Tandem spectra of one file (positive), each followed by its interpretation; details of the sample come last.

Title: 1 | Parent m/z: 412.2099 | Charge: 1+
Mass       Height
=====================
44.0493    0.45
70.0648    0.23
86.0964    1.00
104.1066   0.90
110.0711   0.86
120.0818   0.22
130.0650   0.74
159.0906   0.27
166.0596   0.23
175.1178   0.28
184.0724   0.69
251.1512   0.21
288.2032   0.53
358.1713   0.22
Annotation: Tentatively the lipid LPC 9:1;O (C17H34NO8P, [M+H]+). This scan alone may not settle the call. Observed at 6.4 min.
Annotated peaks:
44.0493 = C2H6N+
70.0648 = C4H8N+
86.0964 = C5H12N+
104.1066 = C5H14NO+
130.0650 = C9H8N+
184.0724 = C5H15NO4P+
251.1512 = C14H21NO3+•

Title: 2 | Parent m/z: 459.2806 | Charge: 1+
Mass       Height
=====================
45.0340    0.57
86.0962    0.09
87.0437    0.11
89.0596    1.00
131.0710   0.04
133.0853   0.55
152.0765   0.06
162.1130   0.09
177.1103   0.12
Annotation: [M+H]+ of C20H42O11; probably decaethylene glycol, OCCOCCOCCOCCOCCOCCOCCOCCOCCOCCO or a near isomer. Class: Organooxygen compounds. Observed at 6.5 min.
Annotated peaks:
45.0340 = C2H5O+
87.0437 = C4H7O2+
89.0596 = C4H9O2+
131.0710 = C6H11O3+
133.0853 = C6H13O3+
Candidates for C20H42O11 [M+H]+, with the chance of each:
decaethylene glycol, OCCOCCOCCOCCOCCOCCOCCOCCOCCOCCO 0.39
other 0.61

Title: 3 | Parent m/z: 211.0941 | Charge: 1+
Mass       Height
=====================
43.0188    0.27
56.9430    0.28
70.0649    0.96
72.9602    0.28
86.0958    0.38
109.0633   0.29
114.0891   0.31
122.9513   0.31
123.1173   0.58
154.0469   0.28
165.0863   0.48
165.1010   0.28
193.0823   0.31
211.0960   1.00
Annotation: Losses from the precursor: H2O to 193.0823. Low-mass fragments fit 70.0649 C4H8N+. No confident formula. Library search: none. Observed at 6.6 min.

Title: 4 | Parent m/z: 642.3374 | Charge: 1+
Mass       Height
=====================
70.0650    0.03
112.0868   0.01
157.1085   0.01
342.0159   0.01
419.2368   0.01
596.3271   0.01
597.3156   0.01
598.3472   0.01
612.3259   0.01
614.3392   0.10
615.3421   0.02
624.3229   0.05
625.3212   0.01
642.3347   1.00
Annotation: Losses from the precursor: H2O to 624.3229, CO to 614.3392, CH2O to 612.3259, CH3NO to 597.3156. Low-mass fragments fit 70.0650 C4H8N+. No confident formula. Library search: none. Observed at 6.7 min.

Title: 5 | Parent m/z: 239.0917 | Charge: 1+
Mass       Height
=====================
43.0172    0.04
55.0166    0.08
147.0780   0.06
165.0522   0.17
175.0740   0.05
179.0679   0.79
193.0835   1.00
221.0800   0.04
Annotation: Ranked ion formulas (unconfirmed): C6H16N4O4P+, score 0.16. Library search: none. Observed at 7.0 min.

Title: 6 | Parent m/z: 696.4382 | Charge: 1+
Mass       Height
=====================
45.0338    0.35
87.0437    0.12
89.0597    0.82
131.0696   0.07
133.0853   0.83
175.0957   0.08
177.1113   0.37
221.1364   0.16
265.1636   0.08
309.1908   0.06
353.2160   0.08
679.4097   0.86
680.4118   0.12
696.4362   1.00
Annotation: [M+NH4]+ of C30H62O16, probably HO-PEG15-OH, OCCOCCOCCOCCOCCOCCOCCOCCOCCOCCOCCOCCOCCOCCOCCO. Class: Organooxygen compounds. Observed at 7.4 min.
Annotated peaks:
45.0338 = C2H5O+
87.0437 = C4H7O2+
89.0597 = C4H9O2+ from *CCOCCO
131.0696 = C6H11O3+
133.0853 = C6H13O3+ from *CCOCCOCCO
175.0957 = C8H15O4+
177.1113 = C8H17O4+ from *CCOCCOCCOCCO
265.1636 = C12H25O6+ from *CCOCCOCCOCCOCCOCCO
309.1908 = C14H29O7+ from *CCOCCOCCOCCOCCOCCOCCO
353.2160 = C16H33O8+ from *CCOCCOCCOCCOCCOCCOCCOCCO
679.4097 = C30H63O16+ (loss of NH3)
696.4362 = C30H66NO16+ precursor
Candidates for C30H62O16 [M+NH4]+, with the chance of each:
HO-PEG15-OH, OCCOCCOCCOCCOCCOCCOCCOCCOCCOCCOCCOCCOCCOCCOCCO 0.74
other 0.26

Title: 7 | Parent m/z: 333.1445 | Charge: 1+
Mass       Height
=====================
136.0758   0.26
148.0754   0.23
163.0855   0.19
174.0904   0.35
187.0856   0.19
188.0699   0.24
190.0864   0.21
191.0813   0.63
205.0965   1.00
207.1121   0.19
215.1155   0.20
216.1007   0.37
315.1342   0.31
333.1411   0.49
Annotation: Ion C17H21N2O5+, likely [M+H]+ of C17H20N2O5; structure open. This scan alone may not settle the call. Observed at 7.6 min.
Annotated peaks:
136.0758 = C8H10NO+
148.0754 = C9H10NO+
163.0855 = C9H11N2O+
174.0904 = C11H12NO+
187.0856 = C11H11N2O+
188.0699 = C11H10NO2+
190.0864 = C11H12NO2+
191.0813 = C10H11N2O2+
205.0965 = C11H13N2O2+
207.1121 = C11H15N2O2+
216.1007 = C13H14NO2+
315.1342 = C17H19N2O4+ (loss of H2O)
333.1411 = C17H21N2O5+ precursor

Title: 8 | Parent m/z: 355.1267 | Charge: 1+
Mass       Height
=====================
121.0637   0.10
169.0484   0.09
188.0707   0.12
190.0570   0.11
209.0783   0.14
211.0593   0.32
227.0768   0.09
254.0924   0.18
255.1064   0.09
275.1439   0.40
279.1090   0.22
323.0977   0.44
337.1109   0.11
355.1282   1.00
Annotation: No confident formula. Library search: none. Observed at 7.8 min.

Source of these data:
Source: Homo sapiens
MS platform: 6545 Q-TOF LC/MS
Study: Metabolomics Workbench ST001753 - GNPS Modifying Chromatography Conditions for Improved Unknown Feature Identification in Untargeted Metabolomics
